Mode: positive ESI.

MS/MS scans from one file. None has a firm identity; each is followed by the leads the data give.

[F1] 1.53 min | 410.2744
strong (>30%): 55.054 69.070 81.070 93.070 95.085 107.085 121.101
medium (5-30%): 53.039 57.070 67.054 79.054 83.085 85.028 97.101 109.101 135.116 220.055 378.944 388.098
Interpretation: [M+NH4]+ of C19H36O8; probably CC(O)CCC1C(COC2OC(CO)C(O)C(O)C2O)CC(O)CC1(C)C or a near isomer. A better scan would help confirm this. (p = 0.74).
Chance of each structure for C19H36O8 [M+NH4]+: CC(O)CCC1C(COC2OC(CO)C(O)C(O)C2O)CC(O)CC1(C)C 0.13; iso-dihydrodendranthemoside A, CC(O)CCC1(O)C(C)CC(OC2OC(CO)C(O)C(O)C2O)CC1(C)C 0.03; none of these 0.84
Fragment ions: 53.039 = C4H5+; 55.054 = C4H7+; 57.070 = C4H9+; 67.054 = C5H7+; 69.070 = C5H9+; 79.054 = C6H7+; 81.070 = C6H9+; 83.085 = C6H11+; 85.028 = C4H5O2+; 93.070 = C7H9+; 95.085 = C7H11+; 97.101 = C7H13+; 107.085 = C8H11+; 109.101 = C8H13+; 121.101 = C9H13+; 135.116 = C10H15+

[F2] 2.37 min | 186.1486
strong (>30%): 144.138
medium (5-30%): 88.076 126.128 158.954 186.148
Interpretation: Likely formula C10H19NO2 ([M+H]+, ion C10H20NO2+). (p = 0.87).
Fragment ions: 88.076 = C4H10NO+ loss of C6H10O; 126.128 = C8H16N+ loss of C2H4O2; 144.138 = C8H18NO+ loss of C2H2O; 186.148 = precursor

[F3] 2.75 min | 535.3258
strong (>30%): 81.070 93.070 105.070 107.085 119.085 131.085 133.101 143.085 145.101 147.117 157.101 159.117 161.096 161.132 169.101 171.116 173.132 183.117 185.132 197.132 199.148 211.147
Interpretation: Tentatively CC1(CO)CC(O)C2(C(=O)O)CCC34CC3(C=CC3C5(C)C(O)C(O)C(O)C(C)(CO)C5CCC34C)C2C1 (C30H46O8, [M+H]+). Class: Prenol lipids. (p = 0.56).
Chance of each structure for C30H46O8 [M+H]+: CC1(CO)CC(O)C2(C(=O)O)CCC34CC3(C=CC3C5(C)C(O)C(O)C(O)C(C)(CO)C5CCC34C)C2C1 0.56; CC1(CO)CC(O)C2(C(=O)O)CCC34CC3(C=CC3C5(C)CC(O)C(O)C(CO)(CO)C5CCC34C)C2C1 0.05; none of these 0.39
Fragment ions: 81.070 = C6H9+; 93.070 = C7H9+; 105.070 = C8H9+; 107.085 = C8H11+; 119.085 = C9H11+; 131.085 = C10H11+; 133.101 = C10H13+; 143.085 = C11H11+; 145.101 = C11H13+; 147.117 = C11H15+; 157.101 = C12H13+; 159.117 = C12H15+; 161.096 = C11H13O+; 161.132 = C12H17+; 169.101 = C13H13+; 171.116 = C13H15+; 173.132 = C13H17+; 183.117 = C14H15+; 185.132 = C14H17+; 197.132 = C15H17+; 199.148 = C15H19+; 211.147 = C16H19+

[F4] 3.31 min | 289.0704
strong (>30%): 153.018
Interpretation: Likely formula C15H12O6 ([M+H]+, ion C15H13O6+). (p = 0.85).
Chance of each structure for C15H12O6 [M+H]+: O=C1CC(c2c(O)cccc2O)Oc2cc(O)cc(O)c21 0.10; steppogenin, O=C1CC(c2ccc(O)cc2O)Oc2cc(O)cc(O)c21 0.07; none of these 0.83
Fragment ions: 153.018 = C7H5O4+ loss of C8H8O2

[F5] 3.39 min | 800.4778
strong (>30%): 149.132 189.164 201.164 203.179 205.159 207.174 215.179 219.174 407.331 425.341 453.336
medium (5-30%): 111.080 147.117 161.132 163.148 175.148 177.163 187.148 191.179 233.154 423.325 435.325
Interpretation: [M+NH4]+ of C41H66O14; a weak lead is Ilekudinoside D, CC1CCC2(C(=O)OC3OC(CO)C(O)C(O)C3O)CCC3(C)C(=CCC4C5(C)CCC(OC6OCC(O)C(O)C6O)C(C)(CO)C5CCC43C)C2C1(C)O or something close to it. Class: Prenol lipids. (p = 0.51).
Fragment ions: 111.080 = C7H11O+; 147.117 = C11H15+; 149.132 = C11H17+; 161.132 = C12H17+; 163.148 = C12H19+; 175.148 = C13H19+; 177.163 = C13H21+; 187.148 = C14H19+; 189.164 = C14H21+; 191.179 = C14H23+; 201.164 = C15H21+; 203.179 = C15H23+; 205.159 = C14H21O+; 207.174 = C14H23O+; 215.179 = C16H23+; 219.174 = C15H23O+; 233.154 = C15H21O2+; 407.331 = C29H43O+; 423.325 = C29H43O2+; 425.341 = C29H45O2+; 435.325 = C30H43O2+; 453.336 = C30H45O3+

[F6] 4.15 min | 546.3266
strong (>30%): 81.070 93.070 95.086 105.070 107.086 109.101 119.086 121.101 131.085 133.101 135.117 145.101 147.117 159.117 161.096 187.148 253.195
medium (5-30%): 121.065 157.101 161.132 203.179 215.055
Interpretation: Ion formula probably C27H48NO10+. (p = 0.53).
Fragment ions: 81.070 = C6H9+; 93.070 = C7H9+; 95.086 = C7H11+; 105.070 = C8H9+; 107.086 = C8H11+; 109.101 = C8H13+; 119.086 = C9H11+; 121.065 = C8H9O+; 121.101 = C9H13+; 131.085 = C10H11+; 133.101 = C10H13+; 135.117 = C10H15+; 145.101 = C11H13+; 147.117 = C11H15+; 157.101 = C12H13+; 159.117 = C12H15+; 161.096 = C11H13O+; 161.132 = C12H17+; 187.148 = C14H19+; 203.179 = C15H23+; 215.055 = C9H11O6+; 253.195 = C19H25+

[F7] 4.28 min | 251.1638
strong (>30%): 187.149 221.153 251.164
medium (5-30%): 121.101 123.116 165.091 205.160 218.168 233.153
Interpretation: Likely formula C15H22O3 ([M+H]+, ion C15H23O3+). (p = 0.80).
Fragment ions: 121.101 = C9H13+ loss of C6H10O3; 123.116 = C9H15+ loss of C6H8O3; 165.091 = C10H13O2+ loss of C5H10O; 187.149 = C14H19+ loss of CH2O2 + H2O; 221.153 = C14H21O2+ loss of CH2O; 233.153 = C15H21O2+ loss of H2O; 251.164 = precursor

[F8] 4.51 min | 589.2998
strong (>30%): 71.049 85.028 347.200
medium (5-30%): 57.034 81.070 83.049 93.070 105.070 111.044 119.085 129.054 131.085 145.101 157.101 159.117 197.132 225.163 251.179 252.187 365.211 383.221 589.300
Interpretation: [M+H]+ of C32H44O10; a weak lead is CC(=O)OC1CC2C(CCC3=CC(OC4OC(C)C(O)C(O)C4O)CCC32C)C2(O)CCC(c3ccc(=O)oc3)C12C or something close to it. Class: Steroids and steroid derivatives. (p = 0.51).
Fragment ions: 57.034 = C3H5O+; 71.049 = C4H7O+; 81.070 = C6H9+; 83.049 = C5H7O+; 85.028 = C4H5O2+; 93.070 = C7H9+; 105.070 = C8H9+; 111.044 = C6H7O2+; 119.085 = C9H11+; 129.054 = C6H9O3+; 131.085 = C10H11+; 145.101 = C11H13+; 157.101 = C12H13+; 159.117 = C12H15+; 197.132 = C15H17+; 225.163 = C17H21+; 251.179 = C19H23+; 347.200 = C24H27O2+; 365.211 = C24H29O3+; 383.221 = C24H31O4+; 589.300 = precursor

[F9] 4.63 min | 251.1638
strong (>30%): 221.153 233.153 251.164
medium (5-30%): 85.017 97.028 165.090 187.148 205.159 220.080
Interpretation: Likely formula C15H22O3 ([M+H]+, ion C15H23O3+). (p = 0.79).
Fragment ions: 97.028 = C5H5O2+ loss of C10H18O; 165.090 = C10H13O2+ loss of C5H10O; 187.148 = C14H19+ loss of CH2O2 + H2O; 205.159 = C14H21O+ loss of CH2O2; 221.153 = C14H21O2+ loss of CH2O; 233.153 = C15H21O2+ loss of H2O; 251.164 = precursor

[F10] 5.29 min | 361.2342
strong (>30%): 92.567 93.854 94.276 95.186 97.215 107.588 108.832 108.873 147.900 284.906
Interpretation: Ion formula probably C20H34NaO4+. A better scan would help confirm this. Some main peaks are unassigned, so the spectrum may be mixed.

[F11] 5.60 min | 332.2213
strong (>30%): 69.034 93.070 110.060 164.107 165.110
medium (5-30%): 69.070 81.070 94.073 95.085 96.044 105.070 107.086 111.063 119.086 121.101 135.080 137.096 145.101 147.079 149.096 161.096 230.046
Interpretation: Ion formula probably C20H30NO3+. (p = 0.70).
Fragment ions: 69.034 = C4H5O+; 69.070 = C5H9+; 81.070 = C6H9+; 93.070 = C7H9+; 95.085 = C7H11+; 96.044 = C5H6NO+; 105.070 = C8H9+; 107.086 = C8H11+; 110.060 = C6H8NO+; 119.086 = C9H11+; 121.101 = C9H13+; 135.080 = C9H11O+ loss of C11H19NO2; 137.096 = C9H13O+ loss of C11H17NO2; 145.101 = C11H13+ loss of C9H17NO3; 149.096 = C10H13O+ loss of C10H17NO2; 161.096 = C11H13O+ loss of C9H17NO2; 164.107 = C10H14NO+ loss of C10H16O2

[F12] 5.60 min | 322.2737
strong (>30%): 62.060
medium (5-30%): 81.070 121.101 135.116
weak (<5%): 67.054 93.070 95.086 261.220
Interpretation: Likely the lipid NAE 18:3 (C20H35NO2, [M+H]+). (p = 0.71).
Fragment ions: 62.060 = C2H8NO+; 81.070 = C6H9+; 121.101 = C9H13+; 135.116 = C10H15+ loss of C10H21NO2

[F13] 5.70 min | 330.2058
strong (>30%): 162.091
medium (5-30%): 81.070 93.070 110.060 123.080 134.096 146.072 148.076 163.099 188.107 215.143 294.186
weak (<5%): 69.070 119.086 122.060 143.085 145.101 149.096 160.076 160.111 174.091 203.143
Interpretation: [M+H]+ of C20H27NO3; a weak lead is CC(C)=CCCC(=CCCC(C)=CC=C1NC(=O)C=C1C)C(=O)O or something close to it. (p = 0.50).
Chance of each structure for C20H27NO3 [M+H]+: CC(C)=CCCC(=CCCC(C)=CC=C1NC(=O)C=C1C)C(=O)O 0.34; none of these 0.66
Fragment ions: 81.070 = C6H9+; 93.070 = C7H9+; 110.060 = C6H8NO+; 123.080 = C8H11O+; 134.096 = C9H12N+ loss of C11H16O3; 148.076 = C9H10NO+ loss of C11H18O2; 149.096 = C10H13O+ loss of C10H15NO2; 162.091 = C10H12NO+ loss of C10H16O2; 188.107 = C12H14NO+ loss of C8H14O2; 215.143 = C15H19O+ loss of C5H9NO2; 294.186 = C20H24NO+ loss of 2 H2O

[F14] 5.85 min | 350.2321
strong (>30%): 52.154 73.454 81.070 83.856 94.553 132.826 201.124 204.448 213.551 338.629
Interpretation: Ion formula probably C20H32NO4+. A better scan would help confirm this. Some main peaks are unassigned, so the spectrum may be mixed.

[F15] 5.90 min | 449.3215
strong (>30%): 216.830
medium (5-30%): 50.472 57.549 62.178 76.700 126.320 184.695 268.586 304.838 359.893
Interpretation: Composition C22H45N2O7+; not identified further. Another ion of the same compound would help confirm this. Some main peaks are unassigned, so the spectrum may be mixed.

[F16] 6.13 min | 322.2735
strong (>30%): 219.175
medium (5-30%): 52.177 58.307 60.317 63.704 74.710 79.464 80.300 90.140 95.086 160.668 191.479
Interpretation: Composition C20H36NO2+; not identified further. A better scan would help confirm this. (p = 0.98).
Fragment ions: 95.086 = C7H11+; 219.175 = C15H23O+ loss of C5H13NO
